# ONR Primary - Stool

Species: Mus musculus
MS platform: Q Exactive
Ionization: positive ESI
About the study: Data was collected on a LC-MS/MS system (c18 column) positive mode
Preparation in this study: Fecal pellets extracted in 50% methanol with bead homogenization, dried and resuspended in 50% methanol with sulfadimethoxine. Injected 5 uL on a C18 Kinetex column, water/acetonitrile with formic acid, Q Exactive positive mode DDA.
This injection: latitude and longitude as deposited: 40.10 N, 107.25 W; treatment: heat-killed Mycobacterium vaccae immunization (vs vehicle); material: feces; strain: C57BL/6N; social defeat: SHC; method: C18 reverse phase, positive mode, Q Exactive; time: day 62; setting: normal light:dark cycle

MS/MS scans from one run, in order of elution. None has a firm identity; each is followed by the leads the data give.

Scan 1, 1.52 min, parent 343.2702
66.9227:58 70.0654:266[C4H8N+] 72.0810:108[C4H10N+] 84.0809:72[C5H10N+] 86.0964:242[C5H12N+] 100.0756:400[C5H10NO+] 114.0916:85[C6H12NO+] 128.1073:409[C7H14NO+] 171.1498:110[C9H19N2O+] 178.0723:241 188.1763:290[C9H22N3O+] 213.1593:195[C11H21N2O2+] 343.2695:999[C17H35N4O3+ (precursor)]
Call: Likely formula C17H34N4O3 ([M+H]+, ion C17H35N4O3+). (p = 0.75)

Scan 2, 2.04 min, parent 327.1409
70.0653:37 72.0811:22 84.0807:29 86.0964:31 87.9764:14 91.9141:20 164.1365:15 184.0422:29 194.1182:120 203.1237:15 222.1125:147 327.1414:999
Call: Small ions: 86.0964 C5H12N+, 84.0807 C5H10N+, 72.0811 C4H10N+, 70.0653 C4H8N+. Often a marker: 86.0964 (leucine or isoleucine immonium), 84.0807 (lysine or pipecolate immonium), 70.0653 (proline immonium); isomers are possible.

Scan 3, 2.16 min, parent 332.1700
61.8880:50 70.0656:60[C4H8N+] 72.0813:64[C4H10N+] 74.0604:54[C3H8NO+] 83.0819:49 84.0809:591[C5H10N+] 86.0962:76[C5H12N+] 94.0652:373[C6H8N+] 97.0653:65[C6H9O+] 112.0757:999[C6H10NO+] 125.0597:108[C7H9O2+] 136.0752:58[C8H10NO+] 139.0751:58[C8H11O2+] 167.0700:82[C9H11O3+] 183.9336:57 272.0650:62 281.9555:54
Call: Best ion formula, uncertain: C15H26NO7+. (p = 0.68)

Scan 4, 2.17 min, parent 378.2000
50.0338:41 59.0159:52 70.0655:999[C4H8N+] 84.0809:264[C5H10N+] 86.0965:136[C5H12N+] 91.9114:67 136.0760:256[C8H10NO+] 215.1393:715[C10H19N2O3+] 261.1235:81[C14H17N2O3+] 352.8753:63 378.2053:130[C19H28N3O5+ (precursor)]
Call: [M+H]+ of C19H27N3O5; a weak lead is Tyr-Pro-Val, CC(C)C(NC(=O)C1CCCN1C(=O)C(N)Cc1ccc(O)cc1)C(=O)O or something close to it. (p = 0.68).
Chance of each structure for C19H27N3O5 [M+H]+: Tyr-Pro-Val, CC(C)C(NC(=O)C1CCCN1C(=O)C(N)Cc1ccc(O)cc1)C(=O)O, p=0.68; none of these, p=0.32

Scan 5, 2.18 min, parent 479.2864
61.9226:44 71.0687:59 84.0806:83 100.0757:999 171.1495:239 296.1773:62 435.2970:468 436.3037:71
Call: Precursor loses CO2 to 435.2970. Small ions: 171.1495 C9H19N2O+, 100.0757 C5H10NO+, 84.0806 C5H10N+.

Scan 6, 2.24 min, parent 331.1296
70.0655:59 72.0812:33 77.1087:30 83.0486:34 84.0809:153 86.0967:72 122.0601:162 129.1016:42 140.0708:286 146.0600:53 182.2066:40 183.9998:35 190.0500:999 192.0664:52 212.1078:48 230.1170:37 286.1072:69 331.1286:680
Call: Small ions: 140.0708 C7H10NO2+, 122.0601 C7H8NO+, 86.0967 C5H12N+, 84.0809 C5H10N+, 70.0655 C4H8N+. Often a marker: 84.0809 (lysine or pipecolate immonium); isomers are possible. Tentative formulas, best first: C17H19N2O5+, score 0.21.

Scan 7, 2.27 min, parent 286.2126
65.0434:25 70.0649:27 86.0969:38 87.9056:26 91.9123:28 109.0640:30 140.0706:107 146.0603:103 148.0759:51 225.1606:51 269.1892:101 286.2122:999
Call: Small ions: 140.0706 C7H10NO2+, 86.0969 C5H12N+, 70.0649 C4H8N+. Often a marker: 86.0969 (leucine or isoleucine immonium), 70.0649 (proline immonium); isomers are possible.

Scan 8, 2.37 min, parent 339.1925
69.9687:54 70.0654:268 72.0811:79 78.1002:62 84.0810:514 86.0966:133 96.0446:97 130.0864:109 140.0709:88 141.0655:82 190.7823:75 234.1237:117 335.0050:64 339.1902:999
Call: Small ions: 141.0655 C6H9N2O2+, 140.0709 C7H10NO2+, 130.0864 C6H12NO2+, 96.0446 C5H6NO+, 86.0966 C5H12N+, 84.0810 C5H10N+, 72.0811 C4H10N+, 70.0654 C4H8N+. Often a marker: 86.0966 (leucine or isoleucine immonium), 84.0810 (lysine or pipecolate immonium), 70.0654 (proline immonium); isomers are possible.
